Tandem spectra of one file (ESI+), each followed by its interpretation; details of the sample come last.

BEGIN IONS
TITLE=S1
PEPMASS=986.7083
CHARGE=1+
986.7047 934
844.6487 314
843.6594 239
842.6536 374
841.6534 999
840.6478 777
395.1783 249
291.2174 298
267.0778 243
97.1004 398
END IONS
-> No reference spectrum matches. No confident formula. Neutral losses: C6H10O4 to 840.6478. Small ions: 97.1004 C7H13+. Observed at 12.5 min.

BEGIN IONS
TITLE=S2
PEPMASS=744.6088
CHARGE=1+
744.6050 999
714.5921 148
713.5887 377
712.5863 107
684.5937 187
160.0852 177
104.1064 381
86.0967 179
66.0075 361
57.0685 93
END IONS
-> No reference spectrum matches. No confident formula. Small ions: 104.1064 C5H14NO+, 86.0967 C5H12N+. Observed at 12.5 min.

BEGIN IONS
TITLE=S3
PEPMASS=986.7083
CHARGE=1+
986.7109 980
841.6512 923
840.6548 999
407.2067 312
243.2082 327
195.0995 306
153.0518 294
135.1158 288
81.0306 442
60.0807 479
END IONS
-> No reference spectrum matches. No confident formula. Small ions: 135.1158 C10H15+, 60.0807 C3H10N+. Observed at 12.5 min.

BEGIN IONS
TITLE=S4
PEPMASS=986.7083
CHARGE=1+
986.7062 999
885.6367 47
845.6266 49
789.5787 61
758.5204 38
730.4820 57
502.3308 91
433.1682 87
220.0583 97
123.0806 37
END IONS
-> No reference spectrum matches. No confident formula. Small ions: 123.0806 C8H11O+. Observed at 12.6 min.

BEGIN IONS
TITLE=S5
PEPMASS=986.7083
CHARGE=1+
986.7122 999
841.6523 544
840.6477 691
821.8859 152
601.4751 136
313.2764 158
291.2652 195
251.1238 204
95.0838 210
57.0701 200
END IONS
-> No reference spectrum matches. No confident formula. Neutral losses: C6H10O4 to 840.6477. Small ions: 57.0701 C4H9+. Observed at 12.6 min.

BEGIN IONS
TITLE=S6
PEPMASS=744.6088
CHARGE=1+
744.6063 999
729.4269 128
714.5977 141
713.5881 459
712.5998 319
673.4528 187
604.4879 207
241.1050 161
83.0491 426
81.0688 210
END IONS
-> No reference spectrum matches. No confident formula. Neutral losses: CH2O to 714.5977. Small ions: 83.0491 C5H7O+, 81.0688 C6H9+. Observed at 12.6 min.

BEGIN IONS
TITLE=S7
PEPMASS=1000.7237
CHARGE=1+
1000.7227 835 C55H103NO12P+ (precursor)
841.7241 579 C54H97O6+ (CH6NO6P lost)
841.6499 999
840.6963 314 C53H95NO4P+ (C2H8O8 lost)
840.6498 983
558.3757 544 C26H57NO9P+
466.2051 450
282.1369 382 C15H23O3P+•
109.0987 545
99.0781 639
END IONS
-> Ion formula probably C55H103NO12P+. Confidence 0.58. Observed at 12.6 min.

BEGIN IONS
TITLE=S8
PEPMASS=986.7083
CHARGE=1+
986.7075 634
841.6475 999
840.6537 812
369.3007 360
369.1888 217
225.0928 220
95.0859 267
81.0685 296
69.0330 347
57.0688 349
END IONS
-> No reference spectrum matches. No confident formula. Small ions: 95.0859 C7H11+, 57.0688 C4H9+. Observed at 12.7 min.

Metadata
Source: Tunicata
MS platform: 6545 Q-TOF LC/MS
Preparation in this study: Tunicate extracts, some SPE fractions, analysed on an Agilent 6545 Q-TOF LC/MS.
Sample metadata: material: tunicate; method: Agilent 6545 Q-TOF LC/MS
Title: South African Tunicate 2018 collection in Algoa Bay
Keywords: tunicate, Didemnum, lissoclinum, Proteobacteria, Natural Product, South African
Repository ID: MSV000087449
